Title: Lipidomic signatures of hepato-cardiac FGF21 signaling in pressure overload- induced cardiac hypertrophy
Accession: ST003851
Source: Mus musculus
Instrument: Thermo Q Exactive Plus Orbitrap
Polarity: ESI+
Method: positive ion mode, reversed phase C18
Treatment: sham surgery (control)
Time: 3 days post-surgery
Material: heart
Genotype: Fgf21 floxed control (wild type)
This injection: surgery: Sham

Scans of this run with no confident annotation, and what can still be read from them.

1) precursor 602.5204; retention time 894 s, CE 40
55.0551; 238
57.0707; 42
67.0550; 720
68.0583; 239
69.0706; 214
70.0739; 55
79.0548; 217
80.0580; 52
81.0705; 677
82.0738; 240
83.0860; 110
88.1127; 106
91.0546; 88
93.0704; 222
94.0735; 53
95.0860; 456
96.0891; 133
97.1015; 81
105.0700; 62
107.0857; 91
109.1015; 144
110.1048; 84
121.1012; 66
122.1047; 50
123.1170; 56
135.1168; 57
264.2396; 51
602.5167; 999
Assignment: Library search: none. No confident formula. Fragments with one fitting formula: 95.0860 C7H11+, 81.0705 C6H9+, 67.0550 C5H7+. The spectrum may be mixed.

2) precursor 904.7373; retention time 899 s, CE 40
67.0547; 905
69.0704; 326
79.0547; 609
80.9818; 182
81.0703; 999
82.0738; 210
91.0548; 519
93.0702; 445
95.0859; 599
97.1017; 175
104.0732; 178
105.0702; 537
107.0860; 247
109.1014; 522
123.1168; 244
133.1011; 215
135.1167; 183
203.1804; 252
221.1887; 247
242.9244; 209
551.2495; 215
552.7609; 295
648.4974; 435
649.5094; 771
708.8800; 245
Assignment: Fragments: 81.0703 C6H9+, 67.0547 C5H7+. Ion formula probably C58H98NO6+.

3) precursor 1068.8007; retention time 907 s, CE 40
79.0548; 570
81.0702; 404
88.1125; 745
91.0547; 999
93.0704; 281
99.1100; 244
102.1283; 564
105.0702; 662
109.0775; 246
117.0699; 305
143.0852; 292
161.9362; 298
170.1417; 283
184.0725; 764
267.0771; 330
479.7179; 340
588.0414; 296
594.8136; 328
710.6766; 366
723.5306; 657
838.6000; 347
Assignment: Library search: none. No confident formula. Fragments with one fitting formula: 105.0702 C8H9+, 91.0547 C7H7+, 88.1125 C5H14N+.

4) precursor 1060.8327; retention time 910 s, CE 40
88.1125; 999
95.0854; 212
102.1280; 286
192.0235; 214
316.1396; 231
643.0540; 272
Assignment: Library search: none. No confident formula. Fragments with one fitting formula: 102.1280 C6H16N+, 95.0854 C7H11+, 88.1125 C5H14N+.

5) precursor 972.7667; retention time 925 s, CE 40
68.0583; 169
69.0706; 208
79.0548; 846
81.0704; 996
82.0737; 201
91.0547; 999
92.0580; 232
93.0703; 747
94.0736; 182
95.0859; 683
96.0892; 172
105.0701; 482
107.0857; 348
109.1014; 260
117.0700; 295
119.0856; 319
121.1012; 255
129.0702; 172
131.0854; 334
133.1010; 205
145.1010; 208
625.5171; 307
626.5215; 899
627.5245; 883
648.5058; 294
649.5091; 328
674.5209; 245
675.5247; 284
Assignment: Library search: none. No confident formula. Fragments with one fitting formula: 91.0547 C7H7+, 81.0704 C6H9+, 79.0548 C6H7+. The spectrum may be mixed.

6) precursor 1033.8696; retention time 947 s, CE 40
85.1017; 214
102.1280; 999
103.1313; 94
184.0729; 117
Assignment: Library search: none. No confident formula. Fragments with one fitting formula: 102.1280 C6H16N+, 85.1017 C6H13+. The spectrum may be mixed.

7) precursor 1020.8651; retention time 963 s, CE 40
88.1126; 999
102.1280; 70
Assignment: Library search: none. No confident formula. Fragments with one fitting formula: 102.1280 C6H16N+, 88.1126 C5H14N+. The spectrum may be mixed.

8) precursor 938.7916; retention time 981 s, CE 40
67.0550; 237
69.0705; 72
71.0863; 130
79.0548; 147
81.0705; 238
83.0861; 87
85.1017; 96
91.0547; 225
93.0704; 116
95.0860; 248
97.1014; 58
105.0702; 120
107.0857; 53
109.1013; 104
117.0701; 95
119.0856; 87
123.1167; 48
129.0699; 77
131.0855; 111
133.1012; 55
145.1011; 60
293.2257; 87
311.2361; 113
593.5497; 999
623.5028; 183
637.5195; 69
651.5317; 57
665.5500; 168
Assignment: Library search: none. No confident formula. Fragments with one fitting formula: 95.0860 C7H11+, 81.0705 C6H9+, 67.0550 C5H7+. The spectrum may be mixed.

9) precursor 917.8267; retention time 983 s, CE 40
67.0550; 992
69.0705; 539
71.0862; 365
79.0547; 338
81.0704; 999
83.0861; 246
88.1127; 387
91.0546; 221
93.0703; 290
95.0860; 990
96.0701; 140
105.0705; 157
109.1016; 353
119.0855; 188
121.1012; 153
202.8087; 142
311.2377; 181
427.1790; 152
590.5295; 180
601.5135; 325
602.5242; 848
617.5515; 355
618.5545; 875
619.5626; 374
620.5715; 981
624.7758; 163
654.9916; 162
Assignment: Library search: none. No confident formula. Fragments with one fitting formula: 95.0860 C7H11+, 81.0704 C6H9+, 67.0550 C5H7+.

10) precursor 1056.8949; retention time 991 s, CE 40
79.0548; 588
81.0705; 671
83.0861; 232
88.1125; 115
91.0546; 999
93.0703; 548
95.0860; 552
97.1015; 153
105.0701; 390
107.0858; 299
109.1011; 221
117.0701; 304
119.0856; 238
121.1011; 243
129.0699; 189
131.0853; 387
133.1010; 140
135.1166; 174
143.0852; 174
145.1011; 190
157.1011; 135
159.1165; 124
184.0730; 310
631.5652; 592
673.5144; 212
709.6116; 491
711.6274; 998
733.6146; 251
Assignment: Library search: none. No confident formula. Fragments with one fitting formula: 91.0546 C7H7+, 81.0705 C6H9+, 79.0548 C6H7+.

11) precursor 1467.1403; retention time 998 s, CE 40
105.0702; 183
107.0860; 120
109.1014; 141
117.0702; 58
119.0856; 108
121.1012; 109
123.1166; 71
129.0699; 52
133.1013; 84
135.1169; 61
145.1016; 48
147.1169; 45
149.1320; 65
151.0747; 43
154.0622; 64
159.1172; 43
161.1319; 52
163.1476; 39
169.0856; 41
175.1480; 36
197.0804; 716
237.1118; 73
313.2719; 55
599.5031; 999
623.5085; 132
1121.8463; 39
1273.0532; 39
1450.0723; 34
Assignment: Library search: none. No confident formula. Fragments with one fitting formula: 109.1014 C8H13+, 107.0860 C8H11+, 105.0702 C8H9+.

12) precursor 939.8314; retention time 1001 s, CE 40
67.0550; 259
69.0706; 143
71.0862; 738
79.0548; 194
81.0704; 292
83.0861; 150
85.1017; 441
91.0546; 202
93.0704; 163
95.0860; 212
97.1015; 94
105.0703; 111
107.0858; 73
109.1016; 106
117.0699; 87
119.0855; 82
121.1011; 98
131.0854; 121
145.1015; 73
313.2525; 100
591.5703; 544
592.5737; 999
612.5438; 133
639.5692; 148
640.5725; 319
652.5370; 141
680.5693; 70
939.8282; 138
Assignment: Composition C59H112NaO6+; not identified further. Class: Glycerolipids. Another ion of the same compound would help confirm this. The spectrum may be mixed.

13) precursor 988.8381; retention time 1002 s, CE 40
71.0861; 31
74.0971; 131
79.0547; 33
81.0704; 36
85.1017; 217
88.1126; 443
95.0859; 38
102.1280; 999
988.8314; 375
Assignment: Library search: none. No confident formula. Fragments with one fitting formula: 102.1280 C6H16N+, 88.1126 C5H14N+, 85.1017 C6H13+. The spectrum may be mixed.

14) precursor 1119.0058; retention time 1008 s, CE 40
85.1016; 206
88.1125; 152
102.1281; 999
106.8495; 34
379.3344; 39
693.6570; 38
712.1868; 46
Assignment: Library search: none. No confident formula. Fragments with one fitting formula: 102.1281 C6H16N+, 88.1125 C5H14N+, 85.1016 C6H13+.

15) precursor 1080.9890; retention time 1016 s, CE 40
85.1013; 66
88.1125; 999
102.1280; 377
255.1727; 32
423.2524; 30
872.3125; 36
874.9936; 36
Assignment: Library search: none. No confident formula. Fragments with one fitting formula: 102.1280 C6H16N+, 88.1125 C5H14N+, 85.1013 C6H13+.

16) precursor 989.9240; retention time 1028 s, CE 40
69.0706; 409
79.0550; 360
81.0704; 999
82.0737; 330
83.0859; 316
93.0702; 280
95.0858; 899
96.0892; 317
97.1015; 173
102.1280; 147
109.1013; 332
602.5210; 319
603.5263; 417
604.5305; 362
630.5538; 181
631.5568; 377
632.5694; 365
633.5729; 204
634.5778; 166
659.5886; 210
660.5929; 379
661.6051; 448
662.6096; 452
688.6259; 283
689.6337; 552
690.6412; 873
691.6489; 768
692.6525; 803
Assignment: Composition C63H122NO6+; not identified further. The selected precursor is its M+1 isotope peak.

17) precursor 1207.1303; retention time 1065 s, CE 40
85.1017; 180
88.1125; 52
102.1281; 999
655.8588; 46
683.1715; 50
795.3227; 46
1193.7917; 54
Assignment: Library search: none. No confident formula. Fragments with one fitting formula: 102.1281 C6H16N+, 88.1125 C5H14N+, 85.1017 C6H13+.

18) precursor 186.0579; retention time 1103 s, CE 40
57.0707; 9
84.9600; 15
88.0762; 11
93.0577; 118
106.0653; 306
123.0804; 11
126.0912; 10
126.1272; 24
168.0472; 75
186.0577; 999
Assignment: Ion formula probably C8H12NO2S+.
